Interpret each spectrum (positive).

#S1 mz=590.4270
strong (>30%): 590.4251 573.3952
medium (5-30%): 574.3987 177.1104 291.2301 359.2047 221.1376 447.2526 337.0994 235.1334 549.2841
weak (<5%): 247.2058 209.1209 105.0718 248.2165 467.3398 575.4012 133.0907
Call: Ion C31H60NO9+, likely [M+NH4]+ of C31H56O9; structure open. This scan alone may not settle the call. Elutes at 386 s.
Candidates for C31H56O9 [M+NH4]+, with the chance of each: CCCCCCCCCc1ccc(OCCOCCOCCOCCOCCOCCOCCOCCO)cc1, p=42%; CCCCCCC(C)(C)c1ccc(OCCOCCOCCOCCOCCOCCOCCOCCO)cc1, p=3%; something else, p=55%
Annotated peaks: 235.1334 = C14H19O3+; 247.2058 = C17H27O+; 291.2301 = C19H31O2+; 359.2047 = C18H31O7+; 447.2526 = C22H39O9+ (C9H21N lost); 573.3952 = C31H57O9+ (NH3 lost); 590.4251 = C31H60NO9+ (precursor)

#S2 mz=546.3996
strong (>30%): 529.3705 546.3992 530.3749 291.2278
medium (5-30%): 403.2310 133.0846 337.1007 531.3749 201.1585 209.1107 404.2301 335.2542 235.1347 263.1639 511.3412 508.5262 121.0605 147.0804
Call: Ion C29H56NO8+, likely [M+NH4]+ of C29H52O8; structure open. This scan alone may not settle the call. Elutes at 387 s.
Candidates for C29H52O8 [M+NH4]+, with the chance of each: CCCCCCC(C)(C)c1ccc(OCCOCCOCCOCCOCCOCCOCCO)cc1, p=6%; CCCCCCCCCc1ccc(OCCOCCOCCOCCOCCOCCOCCO)cc1, p=4%; something else, p=90%
Annotated peaks: 147.0804 = C10H11O+; 263.1639 = C16H23O3+; 291.2278 = C19H31O2+; 403.2310 = C20H35O8+ (C9H21N lost); 404.2301 = C19H34NO8+ (C10H22 lost); 529.3705 = C29H53O8+ (NH3 lost); 546.3992 = C29H56NO8+ (precursor)

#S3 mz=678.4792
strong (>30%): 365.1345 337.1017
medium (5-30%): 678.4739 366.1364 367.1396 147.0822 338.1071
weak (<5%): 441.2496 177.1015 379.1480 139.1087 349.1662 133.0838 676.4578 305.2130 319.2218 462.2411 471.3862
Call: Ion formula probably C35H68NO11+. This scan alone may not settle the call. Elutes at 386 s.

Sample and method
Organism: Homo sapiens
Acquired on: maXis
Material: skin swab
Dataset: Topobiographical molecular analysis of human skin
